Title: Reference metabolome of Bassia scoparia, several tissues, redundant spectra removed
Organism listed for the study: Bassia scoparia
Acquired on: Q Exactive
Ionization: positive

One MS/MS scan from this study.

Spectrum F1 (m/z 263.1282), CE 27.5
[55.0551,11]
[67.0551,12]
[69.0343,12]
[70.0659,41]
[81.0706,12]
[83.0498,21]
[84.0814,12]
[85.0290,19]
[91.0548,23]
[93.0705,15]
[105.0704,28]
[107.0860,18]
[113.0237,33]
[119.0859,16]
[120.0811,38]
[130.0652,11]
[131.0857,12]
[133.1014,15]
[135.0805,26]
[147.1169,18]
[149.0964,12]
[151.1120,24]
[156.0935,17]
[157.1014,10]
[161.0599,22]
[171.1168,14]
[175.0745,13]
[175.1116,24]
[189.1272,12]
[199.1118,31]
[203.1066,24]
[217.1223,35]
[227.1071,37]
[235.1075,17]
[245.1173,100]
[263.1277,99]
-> Precursor loses H2O to 245.1173, 2 H2O to 227.1071, CH2O2 to 217.1223, CH2O2 + H2O to 199.1118. By mass alone: 151.1120 C10H15O+, 135.0805 C9H11O+, 120.0811 C8H10N+, 113.0237 C5H5O3+, 105.0704 C8H9+, 91.0548 C7H7+, 85.0290 C4H5O2+, 83.0498 C5H7O+.
